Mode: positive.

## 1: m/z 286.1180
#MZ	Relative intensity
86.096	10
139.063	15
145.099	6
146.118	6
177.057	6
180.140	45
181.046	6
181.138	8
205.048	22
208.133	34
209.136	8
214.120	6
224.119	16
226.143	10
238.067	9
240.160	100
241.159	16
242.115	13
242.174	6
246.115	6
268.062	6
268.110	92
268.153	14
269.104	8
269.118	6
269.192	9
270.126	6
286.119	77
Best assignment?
Small ions: 146.118 C7H16NO2+, 86.096 C5H12N+. Elutes at 234 s.

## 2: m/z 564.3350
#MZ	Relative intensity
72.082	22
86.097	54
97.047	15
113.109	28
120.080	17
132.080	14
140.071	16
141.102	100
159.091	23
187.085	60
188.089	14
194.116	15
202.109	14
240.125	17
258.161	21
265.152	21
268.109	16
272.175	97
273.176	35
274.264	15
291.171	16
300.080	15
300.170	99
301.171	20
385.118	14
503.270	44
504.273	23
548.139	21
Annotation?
Small ions: 140.071 C7H10NO2+, 86.097 C5H12N+. Possible markers: 86.097 (leucine or isoleucine immonium). Elutes at 236 s.

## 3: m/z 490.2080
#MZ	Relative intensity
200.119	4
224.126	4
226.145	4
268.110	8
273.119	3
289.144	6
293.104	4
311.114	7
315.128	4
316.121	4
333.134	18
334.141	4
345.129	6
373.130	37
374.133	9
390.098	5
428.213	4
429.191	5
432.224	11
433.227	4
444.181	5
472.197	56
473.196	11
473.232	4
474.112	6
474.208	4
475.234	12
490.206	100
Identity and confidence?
Best ion formula, uncertain: C25H32NO9+. Elutes at 239 s.
Fragment ions: m/z 226.145 C12H20NO3+ | m/z 268.110 C17H16O3+• | m/z 273.119 C9H21O9+ | m/z 289.144 C17H21O4+ | m/z 293.104 C15H17O6+ | m/z 311.114 C15H19O7+ | m/z 333.134 C18H21O6+ | m/z 373.130 C20H21O7+ | m/z 429.191 C24H29O7+ | m/z 472.197 C25H30NO8+ | m/z 490.206 C25H32NO9+ precursor
Candidates for C25H31NO9 [M+H]+, with the chance of each: 0.13 nocamycin E, CC(C=CC(O)=C1C(=O)CNC1=O)=CC(C)C1OC23OC(C(=O)CC2(C)OC(C)C3C(=O)O)C1C | 0.87 not listed

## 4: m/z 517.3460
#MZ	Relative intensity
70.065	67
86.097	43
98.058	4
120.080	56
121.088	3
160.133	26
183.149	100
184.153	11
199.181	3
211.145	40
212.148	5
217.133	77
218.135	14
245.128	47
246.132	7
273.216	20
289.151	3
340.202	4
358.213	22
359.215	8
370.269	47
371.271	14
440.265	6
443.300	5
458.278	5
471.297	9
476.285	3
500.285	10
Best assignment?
Small ions: 120.080 C8H10N+, 86.097 C5H12N+, 70.065 C4H8N+. Possible markers: 120.080 (phenylalanine immonium), 86.097 (leucine or isoleucine immonium), 70.065 (proline immonium). Elutes at 253 s.

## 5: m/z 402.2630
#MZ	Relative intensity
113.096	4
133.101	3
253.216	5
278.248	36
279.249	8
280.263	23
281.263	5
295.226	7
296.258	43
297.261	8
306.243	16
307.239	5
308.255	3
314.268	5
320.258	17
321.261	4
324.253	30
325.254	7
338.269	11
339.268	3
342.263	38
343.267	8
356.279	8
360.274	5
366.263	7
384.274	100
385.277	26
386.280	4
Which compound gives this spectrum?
Best ion formula, uncertain: C22H37NNaO4+. Elutes at 282 s.

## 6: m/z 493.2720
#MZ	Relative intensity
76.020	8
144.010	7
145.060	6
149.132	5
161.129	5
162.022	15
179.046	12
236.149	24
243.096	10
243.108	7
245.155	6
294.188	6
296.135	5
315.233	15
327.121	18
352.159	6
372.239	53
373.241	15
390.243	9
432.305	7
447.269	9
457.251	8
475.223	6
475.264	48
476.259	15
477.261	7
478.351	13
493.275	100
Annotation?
Precursor loses 2 H2O to 457.251. Small ions: 161.129 C7H17N2O2+, 145.060 C5H9N2O3+. Elutes at 298 s.

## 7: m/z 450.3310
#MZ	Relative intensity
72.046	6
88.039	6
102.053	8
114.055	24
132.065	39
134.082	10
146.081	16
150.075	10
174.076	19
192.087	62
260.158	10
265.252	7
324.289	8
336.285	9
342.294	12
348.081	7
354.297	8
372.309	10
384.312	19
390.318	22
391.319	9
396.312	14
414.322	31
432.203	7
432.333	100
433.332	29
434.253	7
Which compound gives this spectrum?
Small ions: 146.081 C6H12NO3+, 132.065 C5H10NO3+, 114.055 C5H8NO2+, 88.039 C3H6NO2+. Elutes at 307 s.

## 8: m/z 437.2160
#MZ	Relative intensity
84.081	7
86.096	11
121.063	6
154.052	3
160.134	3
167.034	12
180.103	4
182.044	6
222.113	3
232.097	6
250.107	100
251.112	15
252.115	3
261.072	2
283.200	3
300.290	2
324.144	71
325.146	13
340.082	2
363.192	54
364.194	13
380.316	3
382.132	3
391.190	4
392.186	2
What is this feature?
Small ions: 86.096 C5H12N+, 84.081 C5H10N+. Elutes at 317 s.

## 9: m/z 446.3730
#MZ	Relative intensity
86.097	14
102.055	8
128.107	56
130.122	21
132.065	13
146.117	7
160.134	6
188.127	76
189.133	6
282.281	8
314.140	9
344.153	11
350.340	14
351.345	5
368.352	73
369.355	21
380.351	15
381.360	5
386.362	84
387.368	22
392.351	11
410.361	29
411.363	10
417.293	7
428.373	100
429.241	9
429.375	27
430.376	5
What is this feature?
Small ions: 160.134 C8H18NO2+, 128.107 C7H14NO+, 102.055 C4H8NO2+, 86.097 C5H12N+. Elutes at 330 s.

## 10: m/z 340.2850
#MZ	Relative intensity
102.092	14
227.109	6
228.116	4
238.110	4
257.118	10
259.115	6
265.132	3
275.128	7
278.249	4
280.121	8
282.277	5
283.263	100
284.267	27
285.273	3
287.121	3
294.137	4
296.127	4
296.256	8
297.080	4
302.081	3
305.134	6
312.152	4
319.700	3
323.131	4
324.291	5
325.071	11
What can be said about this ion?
Best ion formula, uncertain: C20H38NO3+. A better scan would help confirm this. Elutes at 341 s.
Fragment ions: m/z 102.092 C5H12NO+ | m/z 283.263 C18H35O2+

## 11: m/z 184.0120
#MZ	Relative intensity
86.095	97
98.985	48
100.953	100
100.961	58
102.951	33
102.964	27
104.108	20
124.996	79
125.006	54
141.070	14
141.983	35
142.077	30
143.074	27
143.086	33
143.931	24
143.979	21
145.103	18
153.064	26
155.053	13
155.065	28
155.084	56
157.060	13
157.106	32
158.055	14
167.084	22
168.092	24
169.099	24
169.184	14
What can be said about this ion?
Likely inorganic or metal-containing ion. A better scan would help confirm this. Elutes at 342 s.

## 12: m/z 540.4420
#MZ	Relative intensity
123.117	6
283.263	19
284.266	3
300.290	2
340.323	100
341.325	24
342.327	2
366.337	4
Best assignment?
Candidate ion formulas, none certain: C35H58NO3+, score 0.78. Top candidate: [M+H]+ of C35H57NO3. If C35H58NO3+: assigned ions: 366.337 C23H44NO2+, 340.323 C21H42NO2+, 283.263 C18H35O2+, 123.117 C9H15+. Elutes at 347 s.

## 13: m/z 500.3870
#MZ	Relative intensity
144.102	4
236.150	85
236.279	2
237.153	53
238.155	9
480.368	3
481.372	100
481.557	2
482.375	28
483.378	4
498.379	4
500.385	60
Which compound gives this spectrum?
Best ion formula, uncertain: C28H52NO6+. What was isolated is the M+2 isotope of that ion. Elutes at 349 s.

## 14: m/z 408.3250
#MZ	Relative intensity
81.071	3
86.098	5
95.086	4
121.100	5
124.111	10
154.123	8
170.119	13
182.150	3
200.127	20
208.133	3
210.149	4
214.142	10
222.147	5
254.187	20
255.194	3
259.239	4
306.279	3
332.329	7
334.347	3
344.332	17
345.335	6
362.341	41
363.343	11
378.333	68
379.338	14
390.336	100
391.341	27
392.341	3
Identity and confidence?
Best ion formula, uncertain: C21H47NO4P+. Elutes at 351 s.

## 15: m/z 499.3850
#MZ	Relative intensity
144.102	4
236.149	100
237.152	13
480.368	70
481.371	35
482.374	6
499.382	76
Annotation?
Best ion formula, uncertain: C28H52NO6+. What was isolated is the M+1 isotope of that ion. Elutes at 353 s.

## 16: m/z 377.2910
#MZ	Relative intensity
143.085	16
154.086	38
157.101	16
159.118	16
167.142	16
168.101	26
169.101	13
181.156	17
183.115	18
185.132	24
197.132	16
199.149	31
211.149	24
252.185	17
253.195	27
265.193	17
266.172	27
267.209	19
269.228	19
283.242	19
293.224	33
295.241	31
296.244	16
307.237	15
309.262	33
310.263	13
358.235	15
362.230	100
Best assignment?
Small ions: 169.101 C13H13+, 157.101 C12H13+. Elutes at 369 s.

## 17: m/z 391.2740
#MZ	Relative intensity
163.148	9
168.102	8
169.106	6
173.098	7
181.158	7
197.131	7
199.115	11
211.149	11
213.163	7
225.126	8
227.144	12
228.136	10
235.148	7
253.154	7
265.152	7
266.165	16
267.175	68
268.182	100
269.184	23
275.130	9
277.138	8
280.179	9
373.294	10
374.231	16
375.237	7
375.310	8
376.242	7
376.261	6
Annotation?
Small ions: 163.148 C12H19+. Candidate ion formulas, none certain: C26H35N2O+, score 0.16. Elutes at 387 s.

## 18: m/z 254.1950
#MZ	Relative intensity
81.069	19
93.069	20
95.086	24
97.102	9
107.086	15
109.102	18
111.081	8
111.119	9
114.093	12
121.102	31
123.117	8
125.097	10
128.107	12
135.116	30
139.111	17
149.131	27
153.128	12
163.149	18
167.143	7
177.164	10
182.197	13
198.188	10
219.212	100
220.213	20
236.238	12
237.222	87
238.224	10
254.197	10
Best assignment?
Small ions: 163.149 C12H19+, 123.117 C9H15+, 107.086 C8H11+, 95.086 C7H11+, 81.069 C6H9+. Elutes at 388 s.

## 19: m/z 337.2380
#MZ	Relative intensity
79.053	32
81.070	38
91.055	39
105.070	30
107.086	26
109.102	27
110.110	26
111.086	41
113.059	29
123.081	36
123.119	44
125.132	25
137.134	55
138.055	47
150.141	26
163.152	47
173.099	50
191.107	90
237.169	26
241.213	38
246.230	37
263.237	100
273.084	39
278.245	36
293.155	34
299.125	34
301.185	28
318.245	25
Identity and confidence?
Ion C20H33O4+, likely [M+H]+ of C20H32O4; structure open. Elutes at 398 s.

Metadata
Organism: Lecanicillium psalliotae
Acquired on: Xevo TQ MS
Medium: brown rice
Strain: H35
Study: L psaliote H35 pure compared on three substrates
Tags: Hyperparasite fungi
